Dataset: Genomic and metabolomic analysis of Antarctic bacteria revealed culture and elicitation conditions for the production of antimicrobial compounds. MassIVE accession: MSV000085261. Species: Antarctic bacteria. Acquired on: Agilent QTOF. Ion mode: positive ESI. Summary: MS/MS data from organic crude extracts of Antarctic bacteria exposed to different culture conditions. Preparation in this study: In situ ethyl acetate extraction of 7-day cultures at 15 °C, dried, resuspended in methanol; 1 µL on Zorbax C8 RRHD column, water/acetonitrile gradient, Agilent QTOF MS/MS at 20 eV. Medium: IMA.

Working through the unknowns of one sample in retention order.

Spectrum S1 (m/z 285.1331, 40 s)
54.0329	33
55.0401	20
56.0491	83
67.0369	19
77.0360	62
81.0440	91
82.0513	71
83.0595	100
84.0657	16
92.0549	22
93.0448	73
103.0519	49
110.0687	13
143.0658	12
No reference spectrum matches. No confident formula. Low-mass fragments fit 56.0491 C3H6N+, 54.0329 C3H4N+.

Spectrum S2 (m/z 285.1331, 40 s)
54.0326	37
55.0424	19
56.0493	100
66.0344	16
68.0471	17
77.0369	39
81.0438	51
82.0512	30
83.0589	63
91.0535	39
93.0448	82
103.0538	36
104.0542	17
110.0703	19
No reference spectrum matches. Ranked ion formulas (unconfirmed): C15H17N4O2+ (score 0.49, explains 82%). Low-mass fragments fit 66.0344 C4H4N+, 56.0493 C3H6N+, 54.0326 C3H4N+.

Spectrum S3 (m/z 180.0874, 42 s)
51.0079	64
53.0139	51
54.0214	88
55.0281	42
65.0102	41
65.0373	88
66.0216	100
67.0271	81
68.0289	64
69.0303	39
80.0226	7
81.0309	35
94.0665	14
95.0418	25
C7H10N5O+; most likely C7H9N5O as [M+H]+. No structure assigned. A better scan would help confirm this.
Peak assignments: 53.0139: C2HN2+ | 55.0281: C2H3N2+ | 80.0226: C3H2N3+

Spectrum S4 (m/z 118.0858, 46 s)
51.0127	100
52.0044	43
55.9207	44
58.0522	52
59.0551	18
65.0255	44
Tentative composition C5H12NO2+. A better scan would help confirm this. Some main peaks are unassigned, so the spectrum may be mixed.

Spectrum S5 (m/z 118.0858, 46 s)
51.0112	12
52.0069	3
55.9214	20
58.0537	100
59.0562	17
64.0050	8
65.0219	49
The ion is C5H12NO2+. A better scan would help confirm this. Some main peaks are unassigned, so the spectrum may be mixed.

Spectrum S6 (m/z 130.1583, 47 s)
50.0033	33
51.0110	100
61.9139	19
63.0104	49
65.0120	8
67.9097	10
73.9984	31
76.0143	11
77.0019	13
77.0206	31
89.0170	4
Tentative composition C8H20N+.

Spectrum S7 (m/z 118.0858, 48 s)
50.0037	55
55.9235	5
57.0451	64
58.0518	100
Tentative composition C5H12NO2+. Some main peaks are unassigned, so the spectrum may be mixed.

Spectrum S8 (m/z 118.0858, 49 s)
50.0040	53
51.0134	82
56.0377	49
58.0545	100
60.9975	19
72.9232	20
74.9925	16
The ion is C5H12NO2+. A better scan would help confirm this. Some main peaks are unassigned, so the spectrum may be mixed.
